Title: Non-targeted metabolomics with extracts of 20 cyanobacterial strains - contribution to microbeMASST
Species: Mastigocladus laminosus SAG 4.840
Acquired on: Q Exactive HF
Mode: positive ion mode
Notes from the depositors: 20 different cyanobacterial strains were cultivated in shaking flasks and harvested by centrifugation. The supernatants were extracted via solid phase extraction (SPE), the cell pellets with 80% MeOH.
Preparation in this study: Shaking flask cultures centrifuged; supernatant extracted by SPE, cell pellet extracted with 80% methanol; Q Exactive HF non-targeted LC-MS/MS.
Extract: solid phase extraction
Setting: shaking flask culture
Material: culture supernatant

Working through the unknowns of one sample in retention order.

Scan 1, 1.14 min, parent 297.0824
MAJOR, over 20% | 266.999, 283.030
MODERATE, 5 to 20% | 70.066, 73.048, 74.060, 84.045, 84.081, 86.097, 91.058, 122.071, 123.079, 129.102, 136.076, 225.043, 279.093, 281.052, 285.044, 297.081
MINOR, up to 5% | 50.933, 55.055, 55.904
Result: Probably not a sample metabolite as such: iron adduct ion, FeC10H25O4S+. Estimated probability 0.68.

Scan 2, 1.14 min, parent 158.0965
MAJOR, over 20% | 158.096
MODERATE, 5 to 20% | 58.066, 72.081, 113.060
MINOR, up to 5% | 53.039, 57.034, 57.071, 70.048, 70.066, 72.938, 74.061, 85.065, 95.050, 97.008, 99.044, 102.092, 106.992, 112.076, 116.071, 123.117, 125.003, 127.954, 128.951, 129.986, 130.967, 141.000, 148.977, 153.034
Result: Ion formula probably C11H12N+. This scan alone may not settle the call.

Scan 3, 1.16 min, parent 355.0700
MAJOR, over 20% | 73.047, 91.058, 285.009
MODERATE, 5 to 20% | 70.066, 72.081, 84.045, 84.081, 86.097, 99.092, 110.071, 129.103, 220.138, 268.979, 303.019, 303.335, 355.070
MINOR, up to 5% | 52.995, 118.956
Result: Reads as siloxane background ion. Estimated probability 0.95.
